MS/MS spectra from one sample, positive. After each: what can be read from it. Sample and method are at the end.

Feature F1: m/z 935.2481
> 147.043 100 (C9H7O2+)
> 333.060 62 (C16H13O8+)
> 309.096 59 (C15H17O7+)
> 291.086 18 (C15H15O6+)
> 310.099 13
> 148.046 10
> 334.062 10
> 127.038 4 (C6H7O3+)
> 165.054 4 (C9H9O3+)
> 292.089 3
> 335.066 2
> 311.101 2
> 133.049 1
Call: [M+H]+ of C42H46O24; a weak lead is COc1c(O)cc2oc(-c3ccc(O)c(O)c3)c(OC3OC(COC4OC(CO)C(O)C(O)C4OC(=O)C=Cc4ccc(O)cc4)C(O)C(O)C3OC3OCC(O)(CO)C3O)c(=O)c2c1O or something close to it. Estimated probability 0.51. RT 3.8 min.
Candidates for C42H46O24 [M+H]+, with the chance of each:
- COc1c(O)cc2oc(-c3ccc(O)c(O)c3)c(OC3OC(COC4OC(CO)C(O)C(O)C4OC(=O)C=Cc4ccc(O)cc4)C(O)C(O)C3OC3OCC(O)(CO)C3O)c(=O)c2c1O: 12%
- something else: 88%

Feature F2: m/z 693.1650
> 693.164 100 (C29H34NaO18+ precursor)
> 347.093 39
> 348.096 5
> 368.050 5 (C19H12O8+•)
> 369.057 3 (C17H14NaO8+)
> 363.059 2
> 355.068 2 (C8H19O15+)
> 259.077 1
> 245.029 1
> 177.006 1
> 353.025 1
> 185.011 1
> 370.056 1
> 219.018 1
> 531.111 1
> 349.100 1
> 463.052 1
> 457.072 1
Call: [M+Na]+ of C29H34O18; a weak lead is COc1cc(-c2oc3cc(O)cc(O)c3c(=O)c2OC2OC(COC3OC(CO)C(O)C(O)C3O)C(O)C(O)C2O)cc(OC)c1O or something close to it. Likely class: Flavonoids. Estimated probability 0.52. RT 3.9 min.
Candidates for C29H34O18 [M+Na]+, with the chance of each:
- COc1cc(-c2oc3cc(O)c(OC)c(O)c3c(=O)c2OC2OC(COC3OC(CO)C(O)C(O)C3O)C(O)C(O)C2O)ccc1O: 11%
- COc1cc(-c2oc3cc(O)cc(O)c3c(=O)c2OC2OC(COC3OC(CO)C(O)C(O)C3O)C(O)C(O)C2O)cc(OC)c1O: 7%
- something else: 82%

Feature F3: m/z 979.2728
> 177.054 100 (C10H9O3+)
> 347.076 56
> 339.107 56 (C16H19O8+)
> 321.096 17 (C16H17O7+)
> 178.058 11
> 348.079 11
> 340.110 11
> 195.065 6 (C10H11O4+)
> 322.099 3
> 127.037 3
> 261.074 3
> 145.027 3
> 341.112 2
> 349.082 2
> 471.151 1
> 133.046 1
Call: C44H51O25+; most likely C44H50O25 as [M+H]+. No structure assigned. Estimated probability 0.99. RT 4.0 min.
Candidates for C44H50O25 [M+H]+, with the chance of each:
- COc1cc(C=CC(=O)OC2C(OCC3OC(Oc4c(-c5ccc(O)c(OC)c5)oc5cc(O)c(OC)c(O)c5c4=O)C(OC4OCC(O)(CO)C4O)C(O)C3O)OC(CO)C(O)C2O)ccc1O: 18%
- something else: 82%

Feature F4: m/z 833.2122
> 177.054 100 (C10H9O3+)
> 333.060 49 (C16H13O8+)
> 339.107 35 (C16H19O8+)
> 321.096 13 (C16H17O7+)
> 178.057 12
> 334.064 8
> 340.111 4
> 127.039 4 (C6H7O3+)
> 195.064 4
> 145.026 3
> 322.099 3
> 261.074 2
> 335.066 2
> 341.115 1
> 179.058 1
Call: [M+H]+ of C38H40O21; a weak lead is COc1cc(C=CC(=O)OC2C(OCC3OC(Oc4c(-c5ccc(O)c(O)c5)oc5cc(O)c(OC)c(O)c5c4=O)C(O)C(O)C3O)OC(CO)C(O)C2O)ccc1O or something close to it. Estimated probability 0.53. RT 4.0 min.
Candidates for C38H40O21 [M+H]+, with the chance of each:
- COc1cc(C=CC(=O)OC2C(OCC3OC(Oc4c(-c5ccc(O)c(O)c5)oc5cc(O)c(OC)c(O)c5c4=O)C(O)C(O)C3O)OC(CO)C(O)C2O)ccc1O: 15%
- COc1cc(C=CC(=O)OC2C(OC3C(Oc4c(-c5ccc(O)c(O)c5)oc5cc(O)c(OC)c(O)c5c4=O)OC(CO)C(O)C3O)OC(CO)C(O)C2O)ccc1O (in silico): 4%
- something else: 81%

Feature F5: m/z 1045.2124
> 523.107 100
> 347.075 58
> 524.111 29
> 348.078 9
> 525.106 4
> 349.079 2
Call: The ion is C46H45O28+. This ion alone may not settle the call. Some main peaks are unassigned, so the spectrum may be mixed. RT 4.2 min.

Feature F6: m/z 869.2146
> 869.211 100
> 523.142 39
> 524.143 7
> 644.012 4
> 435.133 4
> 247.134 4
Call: Ion formula probably C39H42NaO21+. Estimated probability 0.53. RT 4.2 min.
Candidates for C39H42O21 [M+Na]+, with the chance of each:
- Spinacetin 3-(2''-feruloylgentiobioside), COc1cc(C=CC(=O)OC2C(OCC3OC(Oc4c(-c5ccc(O)c(OC)c5)oc5cc(O)c(OC)c(O)c5c4=O)C(O)C(O)C3O)OC(CO)C(O)C2O)ccc1O: 22%
- something else: 78%

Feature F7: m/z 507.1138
> 331.081 100 (C17H15O7+)
> 332.084 18
> 316.056 11 (C16H12O7+•)
> 298.046 6
> 315.050 5
> 507.110 4 (C23H23O13+ precursor)
> 333.087 3
> 281.045 3
> 301.031 2
> 299.050 2
> 273.041 2
> 318.068 1
Call: C23H23O13+; most likely C23H22O13 as [M+H]+. No structure assigned. Estimated probability 0.94. RT 4.3 min.
Candidates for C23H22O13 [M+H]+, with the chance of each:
- 7-GlcA tricin, COc1cc(-c2cc(=O)c3c(O)cc(OC4OC(C(=O)O)C(O)C(O)C4O)cc3o2)cc(OC)c1O: 13%
- something else: 87%

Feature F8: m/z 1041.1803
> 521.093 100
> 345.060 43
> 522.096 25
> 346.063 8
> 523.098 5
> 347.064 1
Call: The ion is C46H41O28+. Some main peaks are unassigned, so the spectrum may be mixed. RT 4.6 min.

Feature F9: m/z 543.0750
> 345.060 100 (C17H13O8+)
> 437.039 48
> 367.044 45
> 419.029 28
> 346.064 22
> 330.037 22
> 368.047 12
> 401.021 11
> 383.011 11
> 543.077 9 (C23H20NaO14+ precursor)
> 347.066 9
> 420.036 9
> 438.039 8
> 331.040 8
> 461.041 5
> 422.019 5
> 402.016 4
> 439.047 3
Call: [M+Na]+ of C23H20O14; a weak lead is COc1c(-c2ccc(OC3OC(C(=O)O)C(O)C(O)C3O)c(O)c2)oc2cc3c(c(O)c2c1=O)OCO3 or something close to it. Estimated probability 0.51. RT 4.6 min.
Candidates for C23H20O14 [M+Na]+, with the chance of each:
- COc1c(-c2ccc(OC3OC(C(=O)O)C(O)C(O)C3O)c(O)c2)oc2cc3c(c(O)c2c1=O)OCO3: 27%
- something else: 73%

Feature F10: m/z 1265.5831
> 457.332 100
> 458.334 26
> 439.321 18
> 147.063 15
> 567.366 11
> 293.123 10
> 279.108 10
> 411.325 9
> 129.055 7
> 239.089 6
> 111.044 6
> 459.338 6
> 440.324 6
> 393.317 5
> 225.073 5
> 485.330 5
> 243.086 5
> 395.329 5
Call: The ion is C59H93O29+. RT 5.0 min.

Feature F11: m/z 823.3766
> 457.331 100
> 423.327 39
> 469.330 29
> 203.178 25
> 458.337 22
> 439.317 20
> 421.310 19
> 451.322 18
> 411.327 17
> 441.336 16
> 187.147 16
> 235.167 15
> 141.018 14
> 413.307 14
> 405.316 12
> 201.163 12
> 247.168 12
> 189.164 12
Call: Small ions: 141.018 C6H5O4+. Formula: undetermined. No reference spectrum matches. RT 5.1 min.

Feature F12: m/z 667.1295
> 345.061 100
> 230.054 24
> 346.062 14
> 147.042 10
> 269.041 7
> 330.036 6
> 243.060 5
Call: Ranked ion formulas (unconfirmed): C30H28NaO16+ (100% of fragment height). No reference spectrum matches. RT 5.4 min.

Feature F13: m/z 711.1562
> 359.076 100 (C18H15O8+)
> 260.067 21 (C14H12O5+•)
> 360.079 21
> 177.053 6 (C10H9O3+)
> 344.054 3
> 261.070 3
> 353.085 2
> 361.078 2
> 289.069 2
> 273.072 2
> 335.077 1
> 345.057 1
Call: Ion formula probably C34H31O17+. Estimated probability 0.58. RT 5.6 min.

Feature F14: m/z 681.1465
> 329.065 100 (C17H13O7+)
> 330.069 19
> 260.067 18 (C14H12O5+•)
> 314.042 5
> 177.054 5 (C10H9O3+)
> 261.072 3
> 331.070 3
> 359.076 3
> 353.089 2
> 335.077 1
> 681.147 1 (C33H29O16+ precursor)
> 205.049 1
Call: Ion formula probably C33H29O16+. Estimated probability 0.74. RT 5.6 min.

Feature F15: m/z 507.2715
> 335.258 100 (C21H35O3+)
> 336.260 27
> 98.984 15 (H4O4P+)
> 155.009 14 (C3H8O5P+)
> 173.019 12 (C3H10O6P+)
> 95.085 8 (C7H11+)
> 121.101 8 (C9H13+)
> 161.131 7 (C12H17+)
> 135.115 7 (C10H15+)
> 109.102 7
> 107.084 6
> 261.219 6 (C18H29O+)
> 149.131 4 (C11H17+)
> 81.069 4 (C6H9+)
> 147.115 4 (C11H15+)
> 247.054 4
> 133.100 4
> 105.070 3
Call: Probably LPG 18:3, C24H43O9P, as [M+H]+. Estimated probability 0.75. RT 6.5 min.

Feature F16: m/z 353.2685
> 261.220 100 (C18H29O+ (C3H8O3 lost))
> 109.100 62 (C8H13+)
> 135.116 57 (C10H15+)
> 107.085 54 (C8H11+)
> 121.100 52 (C9H13+)
> 95.085 48 (C7H11+)
> 133.100 38 (C10H13+)
> 145.099 34 (C11H13+)
> 81.069 32 (C6H9+)
> 149.130 29
> 93.069 26 (C7H9+)
> 243.211 25 (C18H27+)
> 161.133 24
> 173.132 24 (C13H17+)
> 123.117 23
> 131.085 21 (C10H11+)
> 91.053 21 (C7H7+)
> 262.225 21
Call: Tentatively the lipid MG 18:3 (C21H36O4, [M+H]+). Estimated probability 0.51. RT 6.9 min.

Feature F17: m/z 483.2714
> 311.256 100 (C19H35O3+)
> 312.261 30
> 155.008 20
> 98.983 15 (H4O4P+)
> 313.269 8
> 173.019 6 (C3H10O6P+)
> 97.101 5 (C7H13+)
> 237.222 5
> 229.045 4 (C6H14O7P+)
Call: Tentatively the lipid LPG 16:1 (C22H43O9P, [M+H]+). Estimated probability 0.57. RT 6.9 min.

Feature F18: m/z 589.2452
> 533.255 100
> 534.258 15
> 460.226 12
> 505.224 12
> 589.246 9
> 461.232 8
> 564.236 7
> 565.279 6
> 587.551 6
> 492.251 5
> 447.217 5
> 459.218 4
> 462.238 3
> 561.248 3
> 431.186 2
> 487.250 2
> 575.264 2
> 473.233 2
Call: Ranked ion formulas (unconfirmed): C29H42NaO9S+ (85% of fragment height). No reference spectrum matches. RT 8.8 min.

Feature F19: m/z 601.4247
> 221.153 100 (C14H21O2+)
> 165.090 51 (C10H13O2+)
> 203.143 26 (C14H19O+)
> 222.156 19
> 181.122 18
> 504.345 17
> 147.078 14 (C10H11O+)
> 145.101 14 (C11H13+)
> 147.114 12
> 151.076 11
> 601.424 11 (C40H57O4+ precursor)
> 133.101 11 (C10H13+)
> 171.114 11
> 137.095 11 (C9H13O+)
> 159.116 10 (C12H15+)
> 119.083 10
> 121.101 10 (C9H13+)
> 367.262 9 (C25H35O2+)
Call: Ion formula probably C40H57O4+. Estimated probability 0.79. RT 9.1 min.

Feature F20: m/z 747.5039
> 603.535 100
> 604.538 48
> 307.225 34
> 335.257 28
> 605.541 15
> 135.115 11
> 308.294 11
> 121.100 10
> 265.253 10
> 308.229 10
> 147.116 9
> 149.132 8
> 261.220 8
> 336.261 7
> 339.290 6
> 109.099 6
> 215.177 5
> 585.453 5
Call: Small ions: 149.132 C11H17+, 147.116 C11H15+, 135.115 C10H15+, 121.100 C9H13+. Formula: undetermined. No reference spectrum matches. RT 9.2 min.

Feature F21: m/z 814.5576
> 504.344 100 (C26H51NO6P+)
> 184.072 58 (C5H15NO4P+)
> 505.352 38 (C30H49O6+)
> 146.979 14 (C3HNO6+•)
> 810.582 13
> 811.596 13
> 673.618 12
> 604.544 12
> 605.540 11
> 674.611 10
> 751.511 9
> 522.251 9
> 603.536 9
> 811.497 9
> 445.270 8
> 752.517 8 (C42H75NO8P+ (C2H6O2 lost))
> 163.015 7 (C5H8O4P+)
> 560.274 7
Call: Tentatively the lipid PS 38:3 (C44H80NO10P, [M+H]+). Estimated probability 0.52. RT 9.3 min.

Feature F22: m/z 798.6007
> 184.073 100 (C5H15NO4P+)
> 196.073 77 (C6H15NO4P+)
> 146.980 19
> 786.603 16
> 749.512 11
> 798.600 9 (C45H85NO8P+ precursor)
> 625.514 7 (C34H74O7P+)
> 787.610 6
> 750.513 5
> 185.078 5
> 626.524 4 (C37H73NO4P+)
> 603.535 4
> 197.077 4
> 98.097 3
> 604.531 3
> 788.615 3
> 124.998 2
> 86.095 2
Call: C45H85NO8P+; most likely C45H84NO8P as [M+H]+. No structure assigned. Estimated probability 0.89. RT 9.5 min.

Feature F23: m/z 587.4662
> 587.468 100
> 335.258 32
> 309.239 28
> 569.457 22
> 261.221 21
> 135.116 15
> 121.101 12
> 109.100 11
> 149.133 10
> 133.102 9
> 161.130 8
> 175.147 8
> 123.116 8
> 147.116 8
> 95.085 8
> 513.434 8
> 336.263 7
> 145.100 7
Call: Small ions: 147.116 C11H15+, 145.100 C11H13+, 135.116 C10H15+, 123.116 C9H15+, 121.101 C9H13+, 109.100 C8H13+, 95.085 C7H11+. Formula: undetermined. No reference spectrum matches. RT 10.0 min.

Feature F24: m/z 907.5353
> 553.222 100 (C35H29N4O3+)
> 629.238 52
> 907.537 42 (C55H72N4NaO6+ precursor)
> 554.226 33
> 630.241 20
> 597.213 9
> 555.225 7
> 631.246 6
> 628.228 4
> 598.221 3
> 552.217 2
> 525.223 1
> 556.221 1
> 584.245 1
Call: Ion formula probably C55H72N4NaO6+. Estimated probability 0.51. RT 12.9 min.
Candidates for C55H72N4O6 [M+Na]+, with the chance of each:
- Pheophytin-b, C=Cc1c(C)c2cc3nc(c4c5[nH]c(cc6nc(cc1[nH]2)C(C=O)=C6CC)c(C)c5C(=O)C4C(=O)OC)C(CCC(=O)OCC=C(C)CCCC(C)CCCC(C)CCCC(C)C)C3C: 13%
- something else: 87%

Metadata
Source given for the study: food metagenome
MS platform: maXis
Food source: plant
Method: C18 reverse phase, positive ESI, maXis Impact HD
Extract: ethanol-water (19:1)
Material: cooked spinach
Study: GFOP - Food - Italy - Italy plate2
Accession: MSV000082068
